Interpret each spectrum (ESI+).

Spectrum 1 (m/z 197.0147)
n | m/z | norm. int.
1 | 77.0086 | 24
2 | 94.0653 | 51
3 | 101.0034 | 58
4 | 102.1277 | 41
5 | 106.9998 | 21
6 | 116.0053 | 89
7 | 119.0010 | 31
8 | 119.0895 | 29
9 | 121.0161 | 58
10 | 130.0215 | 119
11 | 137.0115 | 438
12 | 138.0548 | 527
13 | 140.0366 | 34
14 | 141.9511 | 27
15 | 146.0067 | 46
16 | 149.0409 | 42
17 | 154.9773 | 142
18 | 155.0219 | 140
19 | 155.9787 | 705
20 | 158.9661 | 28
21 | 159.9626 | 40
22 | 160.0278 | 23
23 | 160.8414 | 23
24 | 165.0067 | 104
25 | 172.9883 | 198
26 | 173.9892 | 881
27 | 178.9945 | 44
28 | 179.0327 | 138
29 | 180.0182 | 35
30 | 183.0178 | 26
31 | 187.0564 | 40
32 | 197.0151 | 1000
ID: No confident match or formula. Retention 23 s.

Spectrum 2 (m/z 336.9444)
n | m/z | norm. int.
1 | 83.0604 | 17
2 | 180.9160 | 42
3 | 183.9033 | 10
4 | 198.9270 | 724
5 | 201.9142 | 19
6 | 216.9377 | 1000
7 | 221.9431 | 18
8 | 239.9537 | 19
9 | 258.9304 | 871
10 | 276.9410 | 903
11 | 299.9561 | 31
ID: Likely inorganic or metal-containing ion. Retention 22 s.

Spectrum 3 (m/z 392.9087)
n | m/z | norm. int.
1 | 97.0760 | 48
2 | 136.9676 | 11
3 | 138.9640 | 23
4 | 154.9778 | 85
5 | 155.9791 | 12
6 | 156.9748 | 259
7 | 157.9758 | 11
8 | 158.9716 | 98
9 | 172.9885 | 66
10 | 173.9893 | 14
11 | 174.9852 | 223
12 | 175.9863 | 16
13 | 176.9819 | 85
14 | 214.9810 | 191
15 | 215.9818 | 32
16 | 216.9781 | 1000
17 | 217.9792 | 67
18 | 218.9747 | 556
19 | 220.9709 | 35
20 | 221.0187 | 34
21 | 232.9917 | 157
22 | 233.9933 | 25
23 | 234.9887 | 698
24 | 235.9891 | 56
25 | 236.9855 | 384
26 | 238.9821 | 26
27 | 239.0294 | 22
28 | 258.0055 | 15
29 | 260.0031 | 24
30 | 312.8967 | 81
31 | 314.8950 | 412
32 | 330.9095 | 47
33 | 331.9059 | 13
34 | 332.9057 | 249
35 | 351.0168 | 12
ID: Likely inorganic or metal-containing ion. Retention 22 s.

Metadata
Species: Tunicata
Mass spectrometer: 6545 Q-TOF LC/MS
Preparation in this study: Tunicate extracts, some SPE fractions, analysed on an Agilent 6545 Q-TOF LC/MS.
Method: Agilent 6545 Q-TOF LC/MS
Material: tunicate
Project: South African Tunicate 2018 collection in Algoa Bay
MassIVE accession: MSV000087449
